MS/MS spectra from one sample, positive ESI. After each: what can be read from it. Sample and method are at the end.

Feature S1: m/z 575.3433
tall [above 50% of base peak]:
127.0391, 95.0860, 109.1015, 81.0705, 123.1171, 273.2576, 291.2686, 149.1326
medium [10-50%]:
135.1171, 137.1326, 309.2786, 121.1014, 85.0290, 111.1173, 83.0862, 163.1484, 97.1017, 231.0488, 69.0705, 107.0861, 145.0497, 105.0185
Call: C29H51O11+; most likely C29H50O11 as [M+H]+. No structure assigned. (p = 0.78). RT = 6.1 min.
Assigned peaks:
  69.0705 C5H9+
  81.0705 C6H9+
  83.0862 C6H11+
  85.0290 C4H5O2+
  95.0860 C7H11+
  97.1017 C7H13+
  105.0185 C3H5O4+
  107.0861 C8H11+
  109.1015 C8H13+
  111.1173 C8H15+
  121.1014 C9H13+
  123.1171 C9H15+
  127.0391 C6H7O3+
  135.1171 C10H15+
  137.1326 C10H17+
  145.0497 C6H9O4+
  149.1326 C11H17+
  163.1484 C12H19+
  273.2576 C20H33+
  291.2686 C20H35O+
  309.2786 C20H37O2+

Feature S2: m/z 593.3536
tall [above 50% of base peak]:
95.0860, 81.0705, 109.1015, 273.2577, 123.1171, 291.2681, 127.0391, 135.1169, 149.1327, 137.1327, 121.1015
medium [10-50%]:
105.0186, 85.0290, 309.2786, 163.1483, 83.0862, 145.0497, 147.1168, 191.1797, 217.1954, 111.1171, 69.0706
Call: C29H53O12+; most likely C29H52O12 as [M+H]+. No structure assigned. (p = 0.77). RT = 6.1 min.
Assigned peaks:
  69.0706 C5H9+
  81.0705 C6H9+
  83.0862 C6H11+
  85.0290 C4H5O2+
  95.0860 C7H11+
  105.0186 C3H5O4+
  109.1015 C8H13+
  111.1171 C8H15+
  121.1015 C9H13+
  123.1171 C9H15+
  127.0391 C6H7O3+
  135.1169 C10H15+
  137.1327 C10H17+
  145.0497 C6H9O4+
  147.1168 C11H15+
  149.1327 C11H17+
  163.1483 C12H19+
  191.1797 C14H23+
  217.1954 C16H25+
  273.2577 C20H33+
  291.2681 C20H35O+
  309.2786 C20H37O2+

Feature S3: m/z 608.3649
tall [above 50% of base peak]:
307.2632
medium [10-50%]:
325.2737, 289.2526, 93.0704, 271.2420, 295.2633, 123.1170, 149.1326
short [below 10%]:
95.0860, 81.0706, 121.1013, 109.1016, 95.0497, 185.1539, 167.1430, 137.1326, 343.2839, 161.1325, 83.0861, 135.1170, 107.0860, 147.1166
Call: Best ion formula, uncertain: C29H54NO12+. (p = 0.56). RT = 6.1 min.
Assigned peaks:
  81.0706 C6H9+
  83.0861 C6H11+
  93.0704 C7H9+
  95.0497 C6H7O+
  95.0860 C7H11+
  109.1016 C8H13+
  121.1013 C9H13+
  123.1170 C9H15+
  135.1170 C10H15+
  137.1326 C10H17+
  149.1326 C11H17+
  161.1325 C12H17+
  167.1430 C11H19O+
  185.1539 C11H21O2+
  271.2420 C20H31+
  289.2526 C20H33O+
  295.2633 C19H35O2+
  307.2632 C20H35O2+
  325.2737 C20H37O3+
  343.2839 C20H39O4+

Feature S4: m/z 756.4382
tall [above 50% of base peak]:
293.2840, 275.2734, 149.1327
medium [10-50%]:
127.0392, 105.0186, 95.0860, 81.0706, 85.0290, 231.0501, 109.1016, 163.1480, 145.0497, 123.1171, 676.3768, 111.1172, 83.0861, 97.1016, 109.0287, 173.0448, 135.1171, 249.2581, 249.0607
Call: Best ion formula, uncertain: C35H66NO16+. (p = 0.56). RT = 6.1 min.
Assigned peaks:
  81.0706 C6H9+
  83.0861 C6H11+
  85.0290 C4H5O2+
  95.0860 C7H11+
  97.1016 C7H13+
  105.0186 C3H5O4+
  109.0287 C6H5O2+
  109.1016 C8H13+
  111.1172 C8H15+
  123.1171 C9H15+
  127.0392 C6H7O3+
  135.1171 C10H15+
  145.0497 C6H9O4+
  149.1327 C11H17+
  163.1480 C12H19+
  173.0448 C7H9O5+
  231.0501 C9H11O7+
  249.0607 C9H13O8+
  249.2581 C18H33+
  275.2734 C20H35+
  293.2840 C20H37O+
  676.3768 C29H58NO16+ (loss of C6H8)

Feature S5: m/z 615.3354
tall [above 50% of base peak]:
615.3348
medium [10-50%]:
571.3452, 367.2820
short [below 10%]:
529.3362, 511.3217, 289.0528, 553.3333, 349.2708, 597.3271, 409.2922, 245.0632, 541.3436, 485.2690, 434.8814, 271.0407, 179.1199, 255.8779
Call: C29H52NaO12+; most likely C29H52O12 as [M+Na]+. No structure assigned. (p = 0.86). RT = 6.2 min.
Assigned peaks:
  289.0528 C9H14NaO9+
  349.2708 C20H38NaO3+
  367.2820 C20H40NaO4+
  529.3362 C26H50NaO9+ (loss of C3H2O3)
  553.3333 C28H50NaO9+ (loss of CH2O3)
  571.3452 C28H52NaO10+ (loss of CO2)
  615.3348 C29H52NaO12+ (precursor)

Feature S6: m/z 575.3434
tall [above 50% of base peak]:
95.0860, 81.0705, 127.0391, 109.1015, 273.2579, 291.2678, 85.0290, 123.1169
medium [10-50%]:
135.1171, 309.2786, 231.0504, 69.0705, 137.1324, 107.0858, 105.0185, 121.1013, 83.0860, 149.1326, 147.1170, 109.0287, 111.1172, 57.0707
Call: Best ion formula, uncertain: C29H51O11+. (p = 0.78). RT = 6.2 min.
Assigned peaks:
  57.0707 C4H9+
  69.0705 C5H9+
  81.0705 C6H9+
  83.0860 C6H11+
  85.0290 C4H5O2+
  95.0860 C7H11+
  105.0185 C3H5O4+
  107.0858 C8H11+
  109.0287 C6H5O2+
  109.1015 C8H13+
  111.1172 C8H15+
  121.1013 C9H13+
  123.1169 C9H15+
  127.0391 C6H7O3+
  135.1171 C10H15+
  137.1324 C10H17+
  147.1170 C11H15+
  149.1326 C11H17+
  231.0504 C9H11O7+
  273.2579 C20H33+
  291.2678 C20H35O+
  309.2786 C20H37O2+

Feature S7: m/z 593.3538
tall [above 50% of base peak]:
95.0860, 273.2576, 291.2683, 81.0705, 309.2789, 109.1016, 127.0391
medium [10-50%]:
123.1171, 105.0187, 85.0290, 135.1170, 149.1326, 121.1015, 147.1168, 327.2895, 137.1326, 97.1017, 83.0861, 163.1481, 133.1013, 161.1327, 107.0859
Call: C29H53O12+; most likely C29H52O12 as [M+H]+. No structure assigned. (p = 0.77). RT = 6.2 min.
Assigned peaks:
  81.0705 C6H9+
  83.0861 C6H11+
  85.0290 C4H5O2+
  95.0860 C7H11+
  97.1017 C7H13+
  105.0187 C3H5O4+
  107.0859 C8H11+
  109.1016 C8H13+
  121.1015 C9H13+
  123.1171 C9H15+
  127.0391 C6H7O3+
  133.1013 C10H13+
  135.1170 C10H15+
  137.1326 C10H17+
  147.1168 C11H15+
  149.1326 C11H17+
  161.1327 C12H17+
  163.1481 C12H19+
  273.2576 C20H33+
  291.2683 C20H35O+
  309.2789 C20H37O2+
  327.2895 C20H39O3+

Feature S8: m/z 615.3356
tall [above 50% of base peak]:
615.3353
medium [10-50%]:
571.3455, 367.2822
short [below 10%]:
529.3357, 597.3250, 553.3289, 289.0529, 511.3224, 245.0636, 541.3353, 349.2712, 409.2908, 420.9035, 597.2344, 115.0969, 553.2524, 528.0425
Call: C29H52NaO12+; most likely C29H52O12 as [M+Na]+. No structure assigned. (p = 0.87). RT = 6.2 min.
Assigned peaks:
  289.0529 C9H14NaO9+
  367.2822 C20H40NaO4+
  529.3357 C26H50NaO9+ (loss of C3H2O3)
  571.3455 C28H52NaO10+ (loss of CO2)
  597.3250 C29H50NaO11+ (loss of H2O)
  615.3353 C29H52NaO12+ (precursor)

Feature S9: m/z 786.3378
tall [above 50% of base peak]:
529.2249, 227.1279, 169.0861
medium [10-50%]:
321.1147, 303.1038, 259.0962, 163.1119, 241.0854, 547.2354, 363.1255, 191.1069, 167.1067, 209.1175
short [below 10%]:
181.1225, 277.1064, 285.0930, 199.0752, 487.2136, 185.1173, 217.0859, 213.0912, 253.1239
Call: Small ions: 163.1119 C11H15O+. RT = 6.2 min

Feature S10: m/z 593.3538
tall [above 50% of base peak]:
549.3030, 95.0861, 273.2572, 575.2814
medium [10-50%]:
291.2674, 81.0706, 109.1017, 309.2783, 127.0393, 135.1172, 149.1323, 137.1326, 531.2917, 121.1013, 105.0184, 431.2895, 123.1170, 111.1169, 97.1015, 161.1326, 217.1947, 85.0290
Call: C29H53O12+; most likely C29H52O12 as [M+H]+. No structure assigned. (p = 0.74). RT = 6.2 min.
Assigned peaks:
  81.0706 C6H9+
  85.0290 C4H5O2+
  95.0861 C7H11+
  97.1015 C7H13+
  105.0184 C3H5O4+
  109.1017 C8H13+
  111.1169 C8H15+
  121.1013 C9H13+
  123.1170 C9H15+
  127.0393 C6H7O3+
  135.1172 C10H15+
  137.1326 C10H17+
  149.1323 C11H17+
  161.1326 C12H17+
  217.1947 C16H25+
  273.2572 C20H33+
  291.2674 C20H35O+
  309.2783 C20H37O2+

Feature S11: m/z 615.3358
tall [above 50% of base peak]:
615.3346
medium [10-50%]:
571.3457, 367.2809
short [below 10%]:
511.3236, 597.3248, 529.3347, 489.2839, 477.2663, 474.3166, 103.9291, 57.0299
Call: C29H52NaO12+; most likely C29H52O12 as [M+Na]+. No structure assigned. (p = 0.85). RT = 6.2 min.
Assigned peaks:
  367.2809 C20H40NaO4+
  477.2663 C21H42NaO10+ (loss of C8H10O2)
  511.3236 C26H48NaO8+ (loss of C3H4O4)
  529.3347 C26H50NaO9+ (loss of C3H2O3)
  571.3457 C28H52NaO10+ (loss of CO2)
  597.3248 C29H50NaO11+ (loss of H2O)
  615.3346 C29H52NaO12+ (precursor)

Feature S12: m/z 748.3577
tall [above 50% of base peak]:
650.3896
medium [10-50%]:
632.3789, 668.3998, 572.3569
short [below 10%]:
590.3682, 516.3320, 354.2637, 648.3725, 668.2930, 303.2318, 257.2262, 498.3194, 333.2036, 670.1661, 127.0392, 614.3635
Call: Precursor loses SO3 to 668.3998. Ranked ion formulas (unconfirmed): C33H59NNaO14S+, score 0.10. RT = 6.2 min

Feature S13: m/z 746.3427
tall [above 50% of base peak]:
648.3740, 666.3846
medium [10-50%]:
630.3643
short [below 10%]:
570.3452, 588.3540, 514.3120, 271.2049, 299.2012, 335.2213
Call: Precursor loses SO3 to 666.3846. Ranked ion formulas (unconfirmed): C35H58NO12P2+, score 0.12. RT = 6.2 min

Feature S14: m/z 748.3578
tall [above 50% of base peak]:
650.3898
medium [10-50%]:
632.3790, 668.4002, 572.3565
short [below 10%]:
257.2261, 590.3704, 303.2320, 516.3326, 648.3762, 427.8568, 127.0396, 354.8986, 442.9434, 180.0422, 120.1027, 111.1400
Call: Precursor loses SO3 to 668.4002. Ranked ion formulas (unconfirmed): C35H60NO12P2+, score 0.16. RT = 6.2 min

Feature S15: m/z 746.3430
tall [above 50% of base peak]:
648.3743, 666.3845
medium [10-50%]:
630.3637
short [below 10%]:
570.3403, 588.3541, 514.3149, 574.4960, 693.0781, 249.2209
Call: Precursor loses SO3 to 666.3845. Ranked ion formulas (unconfirmed): C35H58NO12P2+, score 0.17. RT = 6.2 min

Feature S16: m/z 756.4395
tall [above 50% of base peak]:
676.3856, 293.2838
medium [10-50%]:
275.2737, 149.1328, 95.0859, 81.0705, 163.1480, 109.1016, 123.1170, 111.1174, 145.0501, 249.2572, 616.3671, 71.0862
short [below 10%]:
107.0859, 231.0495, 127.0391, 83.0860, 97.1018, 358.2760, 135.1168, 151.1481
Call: Best ion formula, uncertain: C35H66NO16+. (p = 0.56). RT = 6.2 min.
Assigned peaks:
  71.0862 C5H11+
  81.0705 C6H9+
  83.0860 C6H11+
  95.0859 C7H11+
  97.1018 C7H13+
  107.0859 C8H11+
  109.1016 C8H13+
  111.1174 C8H15+
  123.1170 C9H15+
  127.0391 C6H7O3+
  135.1168 C10H15+
  145.0501 C6H9O4+
  149.1328 C11H17+
  151.1481 C11H19+
  163.1480 C12H19+
  231.0495 C9H11O7+
  249.2572 C18H33+
  275.2737 C20H35+
  293.2838 C20H37O+
  358.2760 C23H36NO2+

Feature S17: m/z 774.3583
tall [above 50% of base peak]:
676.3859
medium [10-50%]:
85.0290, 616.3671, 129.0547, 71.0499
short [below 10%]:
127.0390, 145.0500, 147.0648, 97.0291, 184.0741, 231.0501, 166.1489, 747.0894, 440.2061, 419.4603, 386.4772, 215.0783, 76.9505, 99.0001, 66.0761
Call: Small ions: 97.0291 C5H5O2+, 85.0290 C4H5O2+, 71.0499 C4H7O+. RT = 6.2 min

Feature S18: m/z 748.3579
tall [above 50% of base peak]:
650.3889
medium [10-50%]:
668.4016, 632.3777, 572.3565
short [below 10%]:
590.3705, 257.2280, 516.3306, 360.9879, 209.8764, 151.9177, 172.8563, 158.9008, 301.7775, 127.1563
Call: Precursor loses SO3 to 668.4016. Ranked ion formulas (unconfirmed): C35H60NO12P2+, score 0.11. RT = 6.2 min

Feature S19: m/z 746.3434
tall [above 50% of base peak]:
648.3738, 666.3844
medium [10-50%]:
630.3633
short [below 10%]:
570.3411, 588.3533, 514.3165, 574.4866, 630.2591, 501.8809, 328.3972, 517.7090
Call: Ranked ion formulas (unconfirmed): C35H58NO12P2+, score 0.15. RT = 6.3 min

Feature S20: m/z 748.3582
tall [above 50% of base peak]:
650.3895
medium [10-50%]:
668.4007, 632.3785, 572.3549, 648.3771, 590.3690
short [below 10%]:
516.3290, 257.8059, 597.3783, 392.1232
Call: Precursor loses SO3 to 668.4007. Ranked ion formulas (unconfirmed): C35H60NO12P2+, score 0.12. RT = 6.3 min

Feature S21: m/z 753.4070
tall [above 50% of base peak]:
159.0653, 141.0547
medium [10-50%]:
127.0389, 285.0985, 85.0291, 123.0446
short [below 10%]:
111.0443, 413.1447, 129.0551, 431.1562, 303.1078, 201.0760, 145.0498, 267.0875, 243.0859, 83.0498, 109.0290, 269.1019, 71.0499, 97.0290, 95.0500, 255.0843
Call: Best ion formula, uncertain: C39H61O14+. A better scan would help confirm this. (p = 0.67). RT = 6.3 min.
Assigned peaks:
  83.0498 C5H7O+
  85.0291 C4H5O2+
  111.0443 C6H7O2+
  123.0446 C7H7O2+
  127.0389 C6H7O3+
  129.0551 C6H9O3+
  141.0547 C7H9O3+
  145.0498 C6H9O4+
  159.0653 C7H11O4+
  201.0760 C9H13O5+
  243.0859 C11H15O6+
  267.0875 C13H15O6+
  285.0985 C13H17O7+
  303.1078 C13H19O8+
  413.1447 C19H25O10+
  431.1562 C19H27O11+

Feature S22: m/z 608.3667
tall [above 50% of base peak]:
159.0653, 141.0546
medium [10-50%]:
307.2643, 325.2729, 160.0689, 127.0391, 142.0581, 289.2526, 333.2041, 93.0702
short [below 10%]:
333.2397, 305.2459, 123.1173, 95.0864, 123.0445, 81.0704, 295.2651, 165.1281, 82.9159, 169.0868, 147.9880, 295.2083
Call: Small ions: 169.0868 C9H13O3+, 165.1281 C11H17O+, 127.0391 C6H7O3+, 123.1173 C9H15+, 123.0445 C7H7O2+, 95.0864 C7H11+, 93.0702 C7H9+, 81.0704 C6H9+. RT = 6.3 min

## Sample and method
Sample origin: Stokesia
Instrument: Orbitrap Fusion
This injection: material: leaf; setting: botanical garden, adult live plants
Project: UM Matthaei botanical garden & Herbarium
